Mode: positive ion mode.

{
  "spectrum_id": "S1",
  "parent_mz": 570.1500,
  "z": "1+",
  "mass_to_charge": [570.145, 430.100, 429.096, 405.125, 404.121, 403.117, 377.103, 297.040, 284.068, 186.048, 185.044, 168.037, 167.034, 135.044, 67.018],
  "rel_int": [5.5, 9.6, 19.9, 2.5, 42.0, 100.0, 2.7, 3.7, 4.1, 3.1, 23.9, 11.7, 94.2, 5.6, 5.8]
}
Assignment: Best ion formula, uncertain: C32H25O10+. The selected precursor is its M+1 isotope peak. Confidence 0.70. Retention 308 s.

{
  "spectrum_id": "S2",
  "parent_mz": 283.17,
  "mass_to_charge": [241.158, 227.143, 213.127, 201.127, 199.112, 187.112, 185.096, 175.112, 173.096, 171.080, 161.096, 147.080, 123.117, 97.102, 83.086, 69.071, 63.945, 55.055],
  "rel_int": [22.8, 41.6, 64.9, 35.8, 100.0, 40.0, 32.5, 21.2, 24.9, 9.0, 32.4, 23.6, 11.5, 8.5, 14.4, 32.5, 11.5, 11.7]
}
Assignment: Fragments with one fitting formula: 123.117 C9H15+, 97.102 C7H13+, 83.086 C6H11+, 69.071 C5H9+. No formula scored well. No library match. Retention 311 s.

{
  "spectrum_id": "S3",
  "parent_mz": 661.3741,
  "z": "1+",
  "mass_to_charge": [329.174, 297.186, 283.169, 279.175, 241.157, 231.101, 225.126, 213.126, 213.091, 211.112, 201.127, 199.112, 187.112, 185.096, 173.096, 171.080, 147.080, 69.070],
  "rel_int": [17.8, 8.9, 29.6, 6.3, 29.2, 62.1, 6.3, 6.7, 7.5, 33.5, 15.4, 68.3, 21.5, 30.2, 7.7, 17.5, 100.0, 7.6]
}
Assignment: Fragments with one fitting formula: 171.080 C12H11O+, 69.070 C5H9+. No formula scored well. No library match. Retention 316 s.

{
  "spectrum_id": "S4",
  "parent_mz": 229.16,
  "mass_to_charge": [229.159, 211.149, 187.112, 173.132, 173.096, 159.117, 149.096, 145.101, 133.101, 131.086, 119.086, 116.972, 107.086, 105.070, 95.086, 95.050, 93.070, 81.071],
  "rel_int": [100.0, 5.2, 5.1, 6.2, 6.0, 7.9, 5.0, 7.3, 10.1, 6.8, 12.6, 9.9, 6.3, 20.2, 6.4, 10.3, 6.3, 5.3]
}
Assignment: Fragments with one fitting formula: 173.132 C13H17+, 159.117 C12H15+, 149.096 C10H13O+, 145.101 C11H13+, 131.086 C10H11+, 119.086 C9H11+, 107.086 C8H11+, 105.070 C8H9+, 95.086 C7H11+, 95.050 C6H7O+, 93.070 C7H9+. No formula scored well. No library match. Retention 323 s.

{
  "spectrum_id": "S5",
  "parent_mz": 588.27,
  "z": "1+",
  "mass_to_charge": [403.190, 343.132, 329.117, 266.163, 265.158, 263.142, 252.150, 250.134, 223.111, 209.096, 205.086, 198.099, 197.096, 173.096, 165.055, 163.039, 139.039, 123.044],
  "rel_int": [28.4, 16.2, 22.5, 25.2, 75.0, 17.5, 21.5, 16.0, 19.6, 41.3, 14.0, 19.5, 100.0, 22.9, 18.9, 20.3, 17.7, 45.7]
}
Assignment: Fragments with one fitting formula: 173.096 C12H13O+, 139.039 C7H7O3+, 123.044 C7H7O2+. No formula scored well. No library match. Retention 326 s.

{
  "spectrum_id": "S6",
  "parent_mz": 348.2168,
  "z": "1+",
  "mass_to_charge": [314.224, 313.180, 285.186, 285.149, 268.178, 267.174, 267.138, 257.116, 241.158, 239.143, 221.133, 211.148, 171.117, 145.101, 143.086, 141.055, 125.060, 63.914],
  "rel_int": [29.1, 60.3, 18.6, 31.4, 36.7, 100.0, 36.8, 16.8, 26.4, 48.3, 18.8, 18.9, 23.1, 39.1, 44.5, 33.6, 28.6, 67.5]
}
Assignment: Fragments with one fitting formula: 171.117 C13H15+, 145.101 C11H13+, 143.086 C11H11+, 141.055 C7H9O3+, 125.060 C7H9O2+. No formula scored well. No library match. Retention 328 s.

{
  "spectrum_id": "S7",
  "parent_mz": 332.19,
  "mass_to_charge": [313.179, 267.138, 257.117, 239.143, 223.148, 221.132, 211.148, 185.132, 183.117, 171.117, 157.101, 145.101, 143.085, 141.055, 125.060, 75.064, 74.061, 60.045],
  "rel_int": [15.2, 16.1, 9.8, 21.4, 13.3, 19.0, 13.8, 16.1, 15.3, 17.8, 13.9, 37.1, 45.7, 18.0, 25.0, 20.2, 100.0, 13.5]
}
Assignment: Fragments with one fitting formula: 171.117 C13H15+, 157.101 C12H13+, 145.101 C11H13+, 143.085 C11H11+, 141.055 C7H9O3+, 125.060 C7H9O2+, 74.061 C3H8NO+. No formula scored well. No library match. Retention 329 s.

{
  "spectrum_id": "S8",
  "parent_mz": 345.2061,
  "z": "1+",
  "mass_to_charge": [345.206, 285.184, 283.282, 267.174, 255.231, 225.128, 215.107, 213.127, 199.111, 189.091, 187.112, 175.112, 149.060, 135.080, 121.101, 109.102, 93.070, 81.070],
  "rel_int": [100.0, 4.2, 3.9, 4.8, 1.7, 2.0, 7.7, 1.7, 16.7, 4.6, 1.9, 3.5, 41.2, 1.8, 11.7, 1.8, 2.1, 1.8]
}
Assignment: Fragments with one fitting formula: 93.070 C7H9+. No formula scored well. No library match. Retention 329 s.

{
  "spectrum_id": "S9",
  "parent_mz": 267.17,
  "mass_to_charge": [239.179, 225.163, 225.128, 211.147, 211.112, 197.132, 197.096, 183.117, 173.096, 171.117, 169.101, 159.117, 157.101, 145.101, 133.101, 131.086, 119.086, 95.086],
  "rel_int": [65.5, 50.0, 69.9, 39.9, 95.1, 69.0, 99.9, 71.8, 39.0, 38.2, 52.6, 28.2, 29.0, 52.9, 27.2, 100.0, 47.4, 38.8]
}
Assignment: Fragments with one fitting formula: 171.117 C13H15+, 159.117 C12H15+, 157.101 C12H13+, 145.101 C11H13+, 131.086 C10H11+, 119.086 C9H11+, 95.086 C7H11+. No formula scored well. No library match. Retention 332 s.

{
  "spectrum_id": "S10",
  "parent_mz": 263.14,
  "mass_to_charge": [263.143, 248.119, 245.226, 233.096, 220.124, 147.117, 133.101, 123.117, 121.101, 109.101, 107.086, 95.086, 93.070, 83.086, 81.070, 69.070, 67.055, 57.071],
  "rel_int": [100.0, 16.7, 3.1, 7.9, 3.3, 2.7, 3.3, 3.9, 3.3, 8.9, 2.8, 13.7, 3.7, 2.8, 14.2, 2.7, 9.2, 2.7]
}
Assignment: Fragments with one fitting formula: 147.117 C11H15+, 123.117 C9H15+, 109.101 C8H13+, 107.086 C8H11+, 95.086 C7H11+, 93.070 C7H9+, 83.086 C6H11+, 81.070 C6H9+, 69.070 C5H9+, 67.055 C5H7+. No formula scored well. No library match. Retention 338 s.

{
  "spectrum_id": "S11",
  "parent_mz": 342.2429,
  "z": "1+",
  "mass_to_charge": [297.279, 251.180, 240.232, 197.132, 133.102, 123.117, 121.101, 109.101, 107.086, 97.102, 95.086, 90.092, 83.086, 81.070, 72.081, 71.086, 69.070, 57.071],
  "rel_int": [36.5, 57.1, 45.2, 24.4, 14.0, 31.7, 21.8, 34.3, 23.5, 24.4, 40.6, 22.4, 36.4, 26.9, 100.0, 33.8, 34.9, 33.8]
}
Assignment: Fragments with one fitting formula: 123.117 C9H15+, 109.101 C8H13+, 107.086 C8H11+, 97.102 C7H13+, 95.086 C7H11+, 90.092 C4H12NO+, 83.086 C6H11+, 81.070 C6H9+, 72.081 C4H10N+, 71.086 C5H11+, 69.070 C5H9+. No formula scored well. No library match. Retention 346 s.

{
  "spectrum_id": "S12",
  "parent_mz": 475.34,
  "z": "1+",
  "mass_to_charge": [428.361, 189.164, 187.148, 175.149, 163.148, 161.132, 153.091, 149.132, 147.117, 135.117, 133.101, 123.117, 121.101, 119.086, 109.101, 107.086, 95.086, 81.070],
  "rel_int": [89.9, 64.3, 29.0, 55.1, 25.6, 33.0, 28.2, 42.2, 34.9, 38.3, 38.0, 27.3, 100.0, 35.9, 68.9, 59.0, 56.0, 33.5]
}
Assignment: Fragments with one fitting formula: 163.148 C12H19+, 149.132 C11H17+, 147.117 C11H15+, 135.117 C10H15+, 123.117 C9H15+, 119.086 C9H11+, 109.101 C8H13+, 107.086 C8H11+, 95.086 C7H11+, 81.070 C6H9+. No formula scored well. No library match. Retention 356 s.

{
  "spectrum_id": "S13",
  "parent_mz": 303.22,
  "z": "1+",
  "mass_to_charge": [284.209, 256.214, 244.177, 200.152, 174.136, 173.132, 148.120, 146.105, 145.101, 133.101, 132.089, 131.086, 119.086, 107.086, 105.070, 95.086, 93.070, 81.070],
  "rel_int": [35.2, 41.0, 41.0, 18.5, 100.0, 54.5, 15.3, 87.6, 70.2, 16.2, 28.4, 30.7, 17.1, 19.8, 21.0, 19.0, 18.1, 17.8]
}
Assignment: Fragments with one fitting formula: 95.086 C7H11+, 93.070 C7H9+, 81.070 C6H9+. No formula scored well. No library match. Retention 360 s.

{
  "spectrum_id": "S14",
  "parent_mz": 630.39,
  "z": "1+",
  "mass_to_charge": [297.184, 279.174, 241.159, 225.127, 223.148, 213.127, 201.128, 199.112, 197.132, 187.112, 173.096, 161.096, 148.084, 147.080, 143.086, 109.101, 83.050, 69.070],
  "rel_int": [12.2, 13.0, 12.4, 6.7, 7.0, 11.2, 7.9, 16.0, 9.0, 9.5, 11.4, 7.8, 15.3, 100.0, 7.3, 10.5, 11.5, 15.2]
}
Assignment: Fragments with one fitting formula: 143.086 C11H11+, 109.101 C8H13+, 83.050 C5H7O+, 69.070 C5H9+. No formula scored well. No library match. Retention 364 s.

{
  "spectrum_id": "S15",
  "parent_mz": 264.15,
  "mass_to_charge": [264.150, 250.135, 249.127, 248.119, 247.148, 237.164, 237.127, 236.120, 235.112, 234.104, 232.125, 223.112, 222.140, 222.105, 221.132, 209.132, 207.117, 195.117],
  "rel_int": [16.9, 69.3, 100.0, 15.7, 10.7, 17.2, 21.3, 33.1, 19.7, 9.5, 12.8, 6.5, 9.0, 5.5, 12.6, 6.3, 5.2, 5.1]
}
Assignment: Probably not a sample metabolite as such: calcium adduct ion, CaC13H24N2O+. Confidence 0.65. Retention 372 s.

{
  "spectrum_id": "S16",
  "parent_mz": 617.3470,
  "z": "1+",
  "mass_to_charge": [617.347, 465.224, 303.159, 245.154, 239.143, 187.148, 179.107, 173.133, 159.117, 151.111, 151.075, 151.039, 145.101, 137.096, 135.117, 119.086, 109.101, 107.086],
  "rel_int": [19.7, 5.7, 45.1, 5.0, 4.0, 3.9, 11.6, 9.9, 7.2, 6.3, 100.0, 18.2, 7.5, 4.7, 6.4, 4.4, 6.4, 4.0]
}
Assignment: Fragments with one fitting formula: 173.133 C13H17+, 159.117 C12H15+, 145.101 C11H13+, 135.117 C10H15+, 109.101 C8H13+. No formula scored well. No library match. Retention 372 s.

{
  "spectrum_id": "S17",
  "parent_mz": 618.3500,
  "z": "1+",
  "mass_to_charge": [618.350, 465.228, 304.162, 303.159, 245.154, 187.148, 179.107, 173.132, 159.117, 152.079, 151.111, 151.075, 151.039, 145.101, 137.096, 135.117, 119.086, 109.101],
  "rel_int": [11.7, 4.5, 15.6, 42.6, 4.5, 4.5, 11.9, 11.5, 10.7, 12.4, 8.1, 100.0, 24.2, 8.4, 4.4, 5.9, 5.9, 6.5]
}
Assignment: Fragments with one fitting formula: 173.132 C13H17+, 159.117 C12H15+, 145.101 C11H13+, 135.117 C10H15+, 119.086 C9H11+, 109.101 C8H13+. No formula scored well. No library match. Retention 373 s.

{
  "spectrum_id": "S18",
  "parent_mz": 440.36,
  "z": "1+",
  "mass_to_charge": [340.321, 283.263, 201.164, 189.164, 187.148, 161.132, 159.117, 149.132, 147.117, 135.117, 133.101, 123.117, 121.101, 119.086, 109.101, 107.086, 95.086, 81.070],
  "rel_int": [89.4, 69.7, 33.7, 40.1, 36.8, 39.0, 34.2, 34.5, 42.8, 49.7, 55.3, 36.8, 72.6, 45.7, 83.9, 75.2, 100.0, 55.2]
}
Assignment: Fragments with one fitting formula: 161.132 C12H17+, 159.117 C12H15+, 149.132 C11H17+, 147.117 C11H15+, 135.117 C10H15+, 123.117 C9H15+, 119.086 C9H11+, 109.101 C8H13+, 107.086 C8H11+, 95.086 C7H11+, 81.070 C6H9+. No formula scored well. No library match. Retention 375 s.

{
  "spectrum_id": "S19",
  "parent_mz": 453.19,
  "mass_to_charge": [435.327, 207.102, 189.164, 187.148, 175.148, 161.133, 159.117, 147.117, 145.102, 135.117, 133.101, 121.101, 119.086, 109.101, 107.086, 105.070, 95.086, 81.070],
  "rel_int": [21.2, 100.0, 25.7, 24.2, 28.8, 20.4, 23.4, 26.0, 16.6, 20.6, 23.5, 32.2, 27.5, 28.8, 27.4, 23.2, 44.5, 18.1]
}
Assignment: Fragments with one fitting formula: 161.133 C12H17+, 159.117 C12H15+, 147.117 C11H15+, 145.102 C11H13+, 135.117 C10H15+, 119.086 C9H11+, 109.101 C8H13+, 107.086 C8H11+, 105.070 C8H9+, 95.086 C7H11+, 81.070 C6H9+. No formula scored well. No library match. Retention 381 s.

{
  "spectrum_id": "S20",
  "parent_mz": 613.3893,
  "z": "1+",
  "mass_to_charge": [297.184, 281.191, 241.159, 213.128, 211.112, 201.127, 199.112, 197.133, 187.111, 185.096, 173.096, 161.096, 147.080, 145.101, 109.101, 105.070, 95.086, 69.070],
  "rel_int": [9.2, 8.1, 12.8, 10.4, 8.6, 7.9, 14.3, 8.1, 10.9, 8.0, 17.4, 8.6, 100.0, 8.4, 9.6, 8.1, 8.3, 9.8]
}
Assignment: Fragments with one fitting formula: 145.101 C11H13+, 109.101 C8H13+, 105.070 C8H9+, 95.086 C7H11+, 69.070 C5H9+. No formula scored well. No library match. Retention 384 s.

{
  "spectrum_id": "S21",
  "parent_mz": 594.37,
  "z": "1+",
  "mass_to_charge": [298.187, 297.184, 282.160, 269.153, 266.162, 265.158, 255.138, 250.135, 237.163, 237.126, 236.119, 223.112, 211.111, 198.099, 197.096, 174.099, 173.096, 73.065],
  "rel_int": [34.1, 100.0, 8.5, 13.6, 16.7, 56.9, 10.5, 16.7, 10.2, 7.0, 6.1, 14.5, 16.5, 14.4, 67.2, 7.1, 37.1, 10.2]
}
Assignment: Fragments with one fitting formula: 73.065 C4H9O+. No formula scored well. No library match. Retention 384 s.

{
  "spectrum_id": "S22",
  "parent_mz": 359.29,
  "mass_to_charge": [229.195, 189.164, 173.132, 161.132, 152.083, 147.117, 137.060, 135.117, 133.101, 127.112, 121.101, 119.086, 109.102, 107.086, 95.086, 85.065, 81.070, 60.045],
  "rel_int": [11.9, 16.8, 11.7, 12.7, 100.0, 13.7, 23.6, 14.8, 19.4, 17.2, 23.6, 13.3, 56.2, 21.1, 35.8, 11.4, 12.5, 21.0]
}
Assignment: Fragments with one fitting formula: 147.117 C11H15+, 137.060 C8H9O2+, 135.117 C10H15+, 127.112 C8H15O+, 119.086 C9H11+, 109.102 C8H13+, 107.086 C8H11+, 95.086 C7H11+, 85.065 C5H9O+, 81.070 C6H9+. No formula scored well. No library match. Retention 393 s.

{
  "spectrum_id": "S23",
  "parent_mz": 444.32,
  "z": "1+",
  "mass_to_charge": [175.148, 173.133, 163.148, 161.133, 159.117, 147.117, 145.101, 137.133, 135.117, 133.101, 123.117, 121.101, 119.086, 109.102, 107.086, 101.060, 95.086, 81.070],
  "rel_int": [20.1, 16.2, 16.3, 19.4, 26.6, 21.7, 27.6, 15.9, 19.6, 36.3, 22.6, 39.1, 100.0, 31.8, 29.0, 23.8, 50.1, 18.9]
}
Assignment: Best ion formula, uncertain: C28H43O4+. The selected precursor is its M+1 isotope peak. Confidence 0.84. Retention 395 s.

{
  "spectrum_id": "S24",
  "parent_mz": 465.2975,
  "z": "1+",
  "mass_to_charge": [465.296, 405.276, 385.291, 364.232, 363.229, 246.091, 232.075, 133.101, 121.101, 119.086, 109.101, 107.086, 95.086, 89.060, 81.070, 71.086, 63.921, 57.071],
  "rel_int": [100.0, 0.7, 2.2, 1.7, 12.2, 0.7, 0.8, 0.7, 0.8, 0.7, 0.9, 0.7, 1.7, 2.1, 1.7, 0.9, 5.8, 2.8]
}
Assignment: Fragments with one fitting formula: 119.086 C9H11+, 109.101 C8H13+, 107.086 C8H11+, 95.086 C7H11+, 89.060 C4H9O2+, 81.070 C6H9+, 71.086 C5H11+. No formula scored well. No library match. Retention 396 s.

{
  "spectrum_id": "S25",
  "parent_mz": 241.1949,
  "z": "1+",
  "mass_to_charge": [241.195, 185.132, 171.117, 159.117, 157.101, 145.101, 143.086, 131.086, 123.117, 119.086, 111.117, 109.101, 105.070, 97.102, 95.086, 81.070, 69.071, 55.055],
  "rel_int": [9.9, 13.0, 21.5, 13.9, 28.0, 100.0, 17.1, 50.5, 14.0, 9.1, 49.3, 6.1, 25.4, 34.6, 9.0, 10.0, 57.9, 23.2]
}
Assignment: Fragments with one fitting formula: 171.117 C13H15+, 159.117 C12H15+, 157.101 C12H13+, 145.101 C11H13+, 143.086 C11H11+, 131.086 C10H11+, 123.117 C9H15+, 119.086 C9H11+, 111.117 C8H15+, 109.101 C8H13+, 105.070 C8H9+, 97.102 C7H13+, 95.086 C7H11+, 81.070 C6H9+. No formula scored well. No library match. Retention 402 s.

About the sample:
Source: Euphorbiaceae
Mass spectrometer: Q-Exactive Plus
Preparation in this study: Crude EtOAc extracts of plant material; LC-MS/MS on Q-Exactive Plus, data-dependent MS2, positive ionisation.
Method: Q-Exactive Plus, ddMS2, positive mode
Setting: New Caledonia
Extract: ethyl acetate
Material: plant crude extract
Title: New Caledonian Euphorbiaceae part2
